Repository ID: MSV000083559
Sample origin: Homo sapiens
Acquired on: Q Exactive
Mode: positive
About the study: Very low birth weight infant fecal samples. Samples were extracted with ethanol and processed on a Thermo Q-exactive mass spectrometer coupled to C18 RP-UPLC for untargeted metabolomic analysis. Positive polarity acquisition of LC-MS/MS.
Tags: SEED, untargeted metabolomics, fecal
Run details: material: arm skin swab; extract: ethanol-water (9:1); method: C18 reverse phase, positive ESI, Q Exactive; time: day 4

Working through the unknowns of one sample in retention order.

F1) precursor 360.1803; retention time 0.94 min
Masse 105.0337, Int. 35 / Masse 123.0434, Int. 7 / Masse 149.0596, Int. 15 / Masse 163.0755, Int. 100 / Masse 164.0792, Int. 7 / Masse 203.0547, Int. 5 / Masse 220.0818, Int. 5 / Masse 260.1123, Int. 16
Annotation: Likely formula C20H22O5 ([M+NH4]+, ion C20H26NO5+). Class: Benzene and substituted derivatives. (p = 0.76).
Peaks: 163.0755: C10H11O2+ | 149.0596: C9H9O2+ | 123.0434: C7H7O2+ | 105.0337: C7H5O+
Possible structures for C20H22O5 [M+NH4]+ (probability): Di(propylene glycol) dibenzoate, CC(COCC(C)OC(=O)c1ccccc1)OC(=O)c1ccccc1, p=0.17 | 2-(2-benzoyloxypropoxy)propyl benzoate, CC(COC(=O)c1ccccc1)OCC(C)OC(=O)c1ccccc1, p=0.12 | 3-(3-benzoyloxypropoxy)propyl benzoate, O=C(OCCCOCCCOC(=O)c1ccccc1)c1ccccc1, p=0.09 | 2-(1-benzoyloxypropan-2-yloxy)propyl benzoate, CC(COC(=O)c1ccccc1)OC(C)COC(=O)c1ccccc1, p=0.06 | 1-(1-benzoyloxypropoxy)propyl benzoate, CCC(OC(=O)c1ccccc1)OC(CC)OC(=O)c1ccccc1, p=0.04 | something else, p=0.52

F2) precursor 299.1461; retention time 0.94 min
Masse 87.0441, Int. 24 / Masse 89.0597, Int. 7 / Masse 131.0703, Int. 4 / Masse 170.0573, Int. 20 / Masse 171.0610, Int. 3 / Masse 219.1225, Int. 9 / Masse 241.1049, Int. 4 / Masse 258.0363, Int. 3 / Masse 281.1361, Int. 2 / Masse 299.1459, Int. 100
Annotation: Low-mass fragments fit 89.0597 C4H9O2+, 87.0441 C4H7O2+.

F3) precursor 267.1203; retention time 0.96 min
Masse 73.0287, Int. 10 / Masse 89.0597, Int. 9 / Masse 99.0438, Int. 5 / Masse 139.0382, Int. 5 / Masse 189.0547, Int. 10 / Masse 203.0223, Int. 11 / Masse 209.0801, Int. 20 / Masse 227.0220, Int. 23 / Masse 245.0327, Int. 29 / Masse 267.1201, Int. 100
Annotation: Likely formula C12H20O5 ([M+Na]+, ion C12H20NaO5+).

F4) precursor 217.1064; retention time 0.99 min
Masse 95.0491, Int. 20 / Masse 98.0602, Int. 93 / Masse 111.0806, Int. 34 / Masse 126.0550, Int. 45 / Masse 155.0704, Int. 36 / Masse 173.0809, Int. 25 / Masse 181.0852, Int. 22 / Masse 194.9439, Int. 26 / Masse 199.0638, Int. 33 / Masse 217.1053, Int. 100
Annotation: Mass differences fit 2 H2O to 181.0852.

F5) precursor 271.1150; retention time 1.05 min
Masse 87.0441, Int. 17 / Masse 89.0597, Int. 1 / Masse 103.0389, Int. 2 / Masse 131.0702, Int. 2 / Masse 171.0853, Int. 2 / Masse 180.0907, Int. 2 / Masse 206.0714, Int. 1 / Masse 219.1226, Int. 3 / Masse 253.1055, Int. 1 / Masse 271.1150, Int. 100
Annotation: Best ion formula, uncertain: C11H20NaO6+. (p = 0.51).
Peaks: 271.1150: C11H20NaO6+ (precursor) | 253.1055: C11H18NaO5+ (loss of H2O) | 219.1226: C10H19O5+ (loss of CHNaO) | 131.0702: C6H11O3+ | 103.0389: C4H7O3+ | 89.0597: C4H9O2+ | 87.0441: C4H7O2+

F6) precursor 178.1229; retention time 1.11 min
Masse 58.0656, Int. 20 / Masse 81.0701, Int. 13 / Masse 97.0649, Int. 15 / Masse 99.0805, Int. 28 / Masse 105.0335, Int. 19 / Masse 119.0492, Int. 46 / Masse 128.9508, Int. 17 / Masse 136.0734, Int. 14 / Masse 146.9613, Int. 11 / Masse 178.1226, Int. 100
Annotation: [M]+ of C11H16NO; a weak lead is trimethyl(phenacyl)azanium, C[N+](C)(C)CC(=O)c1ccccc1 or something close to it. (p = 0.50).
Peaks: 178.1226: C11H16NO+ (precursor) | 119.0492: C8H7O+ (loss of C3H9N) | 105.0335: C7H5O+ (loss of C4H11N) | 99.0805: C6H11O+ (loss of C5H5N) | 97.0649: C6H9O+ (loss of C5H7N) | 81.0701: C6H9+ (loss of C5H7NO) | 58.0656: C3H8N+
Possible structures for C11H16NO [M]+ (probability): trimethyl(phenacyl)azanium, C[N+](C)(C)CC(=O)c1ccccc1, p=0.48 | something else, p=0.52

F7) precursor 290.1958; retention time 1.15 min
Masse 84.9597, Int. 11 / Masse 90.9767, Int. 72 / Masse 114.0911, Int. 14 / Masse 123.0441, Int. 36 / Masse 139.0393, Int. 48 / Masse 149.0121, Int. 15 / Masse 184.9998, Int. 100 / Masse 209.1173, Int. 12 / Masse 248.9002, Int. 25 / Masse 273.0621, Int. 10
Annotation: Best ion formula, uncertain: C14H28NO5+. This scan alone may not settle the call. Some main peaks are unassigned, so the spectrum may be mixed.

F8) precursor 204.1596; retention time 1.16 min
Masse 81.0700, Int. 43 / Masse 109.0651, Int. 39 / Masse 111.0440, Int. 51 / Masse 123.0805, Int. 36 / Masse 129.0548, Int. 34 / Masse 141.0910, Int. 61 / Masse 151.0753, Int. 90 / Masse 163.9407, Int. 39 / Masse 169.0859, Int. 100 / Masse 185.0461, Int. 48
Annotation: Best ion formula, uncertain: C10H22NO3+. Some main peaks are unassigned, so the spectrum may be mixed.

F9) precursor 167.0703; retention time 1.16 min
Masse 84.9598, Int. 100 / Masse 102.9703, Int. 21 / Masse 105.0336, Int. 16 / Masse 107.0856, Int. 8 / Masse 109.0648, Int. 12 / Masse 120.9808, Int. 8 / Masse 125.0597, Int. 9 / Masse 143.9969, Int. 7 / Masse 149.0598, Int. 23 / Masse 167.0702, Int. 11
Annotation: Composition C9H11O3+; not identified further. Some main peaks are unassigned, so the spectrum may be mixed.

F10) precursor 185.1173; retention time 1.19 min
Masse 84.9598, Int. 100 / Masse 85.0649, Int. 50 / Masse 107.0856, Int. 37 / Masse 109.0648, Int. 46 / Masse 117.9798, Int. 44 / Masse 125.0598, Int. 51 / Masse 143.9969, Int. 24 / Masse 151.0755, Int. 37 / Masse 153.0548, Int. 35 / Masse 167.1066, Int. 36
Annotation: Likely formula C10H16O3 ([M+H]+, ion C10H17O3+). (p = 0.83).
Peaks: 167.1066: C10H15O2+ (loss of H2O) | 151.0755: C9H11O2+ (loss of CH6O) | 125.0598: C7H9O2+ (loss of C3H8O) | 109.0648: C7H9O+ (loss of C3H8O2) | 107.0856: C8H11+ (loss of C2H6O3) | 85.0649: C5H9O+

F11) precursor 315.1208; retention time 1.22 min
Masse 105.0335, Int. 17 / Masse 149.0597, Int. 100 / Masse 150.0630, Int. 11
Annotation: Likely Diethylene glycol dibenzoate, O=C(OCCOCCOC(=O)c1ccccc1)c1ccccc1 (C18H18O5, [M+H]+). (p = 0.84).
Peaks: 149.0597: C9H9O2+ (piece *CCOC(=O)c1ccccc1) | 105.0335: C7H5O+ benzoyl
Possible structures for C18H18O5 [M+H]+ (probability): Diethylene glycol dibenzoate, O=C(OCCOCCOC(=O)c1ccccc1)c1ccccc1, p=0.84 | something else, p=0.16

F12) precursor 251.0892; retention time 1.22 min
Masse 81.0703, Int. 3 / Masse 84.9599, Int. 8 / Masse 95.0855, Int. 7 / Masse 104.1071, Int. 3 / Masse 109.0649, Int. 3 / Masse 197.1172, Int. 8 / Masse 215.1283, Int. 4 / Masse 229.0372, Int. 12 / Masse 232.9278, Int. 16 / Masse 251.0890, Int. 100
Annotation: Best ion formula, uncertain: C11H16NaO5+. This scan alone may not settle the call.

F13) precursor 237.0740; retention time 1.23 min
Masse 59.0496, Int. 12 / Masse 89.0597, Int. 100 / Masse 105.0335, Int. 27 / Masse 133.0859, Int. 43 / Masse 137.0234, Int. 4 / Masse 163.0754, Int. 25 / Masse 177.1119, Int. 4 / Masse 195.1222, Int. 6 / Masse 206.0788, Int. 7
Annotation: Best ion formula, uncertain: C10H14NaO5+. (p = 0.56).
Peaks: 163.0754: C10H11O2+ (loss of H3NaO3) | 137.0234: C7H5O3+ | 133.0859: C6H13O3+ | 105.0335: C7H5O+ | 89.0597: C4H9O2+ | 59.0496: C3H7O+

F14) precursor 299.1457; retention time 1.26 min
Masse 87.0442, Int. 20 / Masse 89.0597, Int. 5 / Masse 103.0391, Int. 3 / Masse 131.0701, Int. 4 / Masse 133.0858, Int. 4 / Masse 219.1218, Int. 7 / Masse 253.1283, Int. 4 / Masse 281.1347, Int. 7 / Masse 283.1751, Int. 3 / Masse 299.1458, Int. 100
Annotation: Likely formula C13H24O6 ([M+Na]+, ion C13H24NaO6+). This scan alone may not settle the call. (p = 0.73).
Peaks: 299.1458: C13H24NaO6+ (precursor) | 281.1347: C13H22NaO5+ (loss of H2O) | 219.1218: C10H19O5+ (loss of C3H5NaO) | 133.0858: C6H13O3+ | 131.0701: C6H11O3+ | 103.0391: C4H7O3+ | 89.0597: C4H9O2+ | 87.0442: C4H7O2+

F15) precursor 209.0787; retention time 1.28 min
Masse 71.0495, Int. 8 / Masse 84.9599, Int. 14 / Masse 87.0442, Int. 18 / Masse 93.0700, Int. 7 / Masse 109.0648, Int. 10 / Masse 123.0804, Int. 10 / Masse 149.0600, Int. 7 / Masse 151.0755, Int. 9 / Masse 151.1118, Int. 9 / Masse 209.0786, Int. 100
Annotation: Likely formula C9H14O4 ([M+Na]+, ion C9H14NaO4+). This ion alone may not settle the call. (p = 0.78).
Peaks: 209.0786: C9H14NaO4+ (precursor) | 151.0755: C9H11O2+ (loss of H3NaO2) | 149.0600: C9H9O2+ (loss of H5NaO2) | 123.0804: C8H11O+ (loss of CH3NaO3) | 109.0648: C7H9O+ | 93.0700: C7H9+ | 87.0442: C4H7O2+ | 71.0495: C4H7O+
